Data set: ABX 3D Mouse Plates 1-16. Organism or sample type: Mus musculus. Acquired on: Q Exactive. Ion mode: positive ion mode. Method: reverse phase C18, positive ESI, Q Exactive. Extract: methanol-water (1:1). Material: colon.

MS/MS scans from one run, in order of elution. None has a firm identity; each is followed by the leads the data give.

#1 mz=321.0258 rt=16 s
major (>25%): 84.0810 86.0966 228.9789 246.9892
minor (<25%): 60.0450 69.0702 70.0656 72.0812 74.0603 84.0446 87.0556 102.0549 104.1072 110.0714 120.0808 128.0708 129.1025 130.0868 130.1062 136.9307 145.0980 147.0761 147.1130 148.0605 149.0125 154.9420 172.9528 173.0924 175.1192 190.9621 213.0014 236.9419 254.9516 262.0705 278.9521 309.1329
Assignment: Low-mass fragments fit 110.0714 C5H8N3+, 104.1072 C5H14NO+, 102.0549 C4H8NO2+, 86.0966 C5H12N+, 84.0810 C5H10N+, 84.0446 C4H6NO+, 74.0603 C3H8NO+, 72.0812 C4H10N+, 70.0656 C4H8N+. Formula: undetermined. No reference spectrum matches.

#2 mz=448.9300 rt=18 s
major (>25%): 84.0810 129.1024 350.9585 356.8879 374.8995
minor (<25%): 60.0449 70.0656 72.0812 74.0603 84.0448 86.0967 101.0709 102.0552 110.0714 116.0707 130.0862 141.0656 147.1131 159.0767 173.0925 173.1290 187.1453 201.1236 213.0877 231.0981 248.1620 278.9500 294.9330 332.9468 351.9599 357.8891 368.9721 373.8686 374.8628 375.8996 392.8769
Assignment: Low-mass fragments fit 173.1290 C8H17N2O2+, 159.0767 C6H11N2O3+, 147.1131 C6H15N2O2+, 141.0656 C6H9N2O2+, 130.0862 C6H12NO2+, 129.1024 C6H13N2O+, 116.0707 C5H10NO2+, 110.0714 C5H8N3+, 102.0552 C4H8NO2+, 86.0967 C5H12N+, 84.0810 C5H10N+, 84.0448 C4H6NO+, 72.0812 C4H10N+, 70.0656 C4H8N+. Formula: undetermined. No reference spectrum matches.

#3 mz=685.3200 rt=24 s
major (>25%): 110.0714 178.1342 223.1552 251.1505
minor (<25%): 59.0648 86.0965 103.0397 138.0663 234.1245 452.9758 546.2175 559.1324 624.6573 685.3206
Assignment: Tentative composition C31H46N6NaO10+. This ion alone may not settle the call. (p = 0.51).
Fragment ions: 86.0965 C5H12N+; 103.0397 C4H7O3+; 110.0714 C5H8N3+; 138.0663 C6H8N3O+; 178.1342 C10H16N3+; 234.1245 C12H16N3O2+; 251.1505 C12H19N4O2+; 546.2175 C23H33N5NaO9+ (C8H13NO lost); 685.3206 C31H46N6NaO10+ (precursor)

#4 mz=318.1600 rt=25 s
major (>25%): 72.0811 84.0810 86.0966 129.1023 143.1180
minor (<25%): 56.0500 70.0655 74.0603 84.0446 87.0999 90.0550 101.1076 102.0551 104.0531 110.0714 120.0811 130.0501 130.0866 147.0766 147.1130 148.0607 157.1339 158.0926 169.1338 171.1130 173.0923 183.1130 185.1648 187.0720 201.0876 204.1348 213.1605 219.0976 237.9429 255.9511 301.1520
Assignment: Low-mass fragments fit 173.0923 C7H13N2O3+, 171.1130 C8H15N2O2+, 169.1338 C9H17N2O+, 158.0926 C6H12N3O2+, 157.1339 C8H17N2O+, 147.1130 C6H15N2O2+, 147.0766 C5H11N2O3+, 143.1180 C7H15N2O+, 130.0866 C6H12NO2+, 130.0501 C5H8NO3+, 129.1023 C6H13N2O+, 120.0811 C8H10N+, 110.0714 C5H8N3+, 102.0551 C4H8NO2+, 86.0966 C5H12N+, 84.0810 C5H10N+, 84.0446 C4H6NO+, 74.0603 C3H8NO+, 72.0811 C4H10N+, 70.0655 C4H8N+. Formula: undetermined. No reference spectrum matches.

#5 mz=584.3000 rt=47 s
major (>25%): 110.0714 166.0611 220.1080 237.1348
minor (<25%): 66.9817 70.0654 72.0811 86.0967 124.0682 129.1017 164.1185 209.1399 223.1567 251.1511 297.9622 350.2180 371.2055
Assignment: Low-mass fragments fit 164.1185 C9H14N3+, 110.0714 C5H8N3+, 86.0967 C5H12N+, 72.0811 C4H10N+, 70.0654 C4H8N+. Formula: undetermined. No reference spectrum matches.

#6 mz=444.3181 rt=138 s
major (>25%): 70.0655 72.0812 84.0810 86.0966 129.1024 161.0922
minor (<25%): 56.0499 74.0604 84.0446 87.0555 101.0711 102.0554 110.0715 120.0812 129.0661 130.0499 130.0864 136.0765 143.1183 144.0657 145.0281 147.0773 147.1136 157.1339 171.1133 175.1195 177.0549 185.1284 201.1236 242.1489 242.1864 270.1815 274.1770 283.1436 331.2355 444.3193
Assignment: Likely formula C21H41N5O5 ([M+H]+, ion C21H42N5O5+). (p = 0.90).
Fragment ions: 70.0655 C4H8N+; 72.0812 C4H10N+; 84.0446 C4H6NO+; 84.0810 C5H10N+; 86.0966 C5H12N+; 102.0554 C4H8NO2+; 110.0715 C5H8N3+; 120.0812 C8H10N+; 129.1024 C6H13N2O+; 136.0765 C8H10NO+; 143.1183 C7H15N2O+; 144.0657 C6H10NO3+; 157.1339 C8H17N2O+; 161.0922 C6H13N2O3+; 171.1133 C8H15N2O2+; 177.0549 C10H9O3+; 201.1236 C9H17N2O3+; 242.1864 C12H24N3O2+; 270.1815 C13H24N3O3+ (C8H18N2O2 lost); 274.1770 C12H24N3O4+ (C9H18N2O lost); 444.3193 C21H42N5O5+ (precursor)

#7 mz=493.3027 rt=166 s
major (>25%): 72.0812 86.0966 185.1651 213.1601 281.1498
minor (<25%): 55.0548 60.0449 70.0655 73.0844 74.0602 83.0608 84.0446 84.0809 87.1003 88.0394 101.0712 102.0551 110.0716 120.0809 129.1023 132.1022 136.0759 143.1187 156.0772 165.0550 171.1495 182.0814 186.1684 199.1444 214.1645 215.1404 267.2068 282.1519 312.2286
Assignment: Low-mass fragments fit 171.1495 C9H19N2O+, 136.0759 C8H10NO+, 129.1023 C6H13N2O+, 120.0809 C8H10N+, 110.0716 C5H8N3+, 86.0966 C5H12N+, 84.0809 C5H10N+, 72.0812 C4H10N+, 70.0655 C4H8N+. Ranked ion formulas (unconfirmed): C25H41N4O6+ (98% of fragment height). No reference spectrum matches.

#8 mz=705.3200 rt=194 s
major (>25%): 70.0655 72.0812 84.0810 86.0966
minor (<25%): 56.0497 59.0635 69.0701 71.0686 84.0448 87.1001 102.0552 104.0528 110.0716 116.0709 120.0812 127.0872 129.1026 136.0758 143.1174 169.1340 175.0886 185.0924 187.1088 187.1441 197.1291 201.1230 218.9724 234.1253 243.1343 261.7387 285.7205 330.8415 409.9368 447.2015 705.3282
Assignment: Low-mass fragments fit 169.1340 C9H17N2O+, 136.0758 C8H10NO+, 129.1026 C6H13N2O+, 120.0812 C8H10N+, 110.0716 C5H8N3+, 86.0966 C5H12N+, 84.0810 C5H10N+, 84.0448 C4H6NO+, 72.0812 C4H10N+, 70.0655 C4H8N+. Ranked ion formulas (unconfirmed): C30H49N4O15+ (88% of fragment height). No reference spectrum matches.
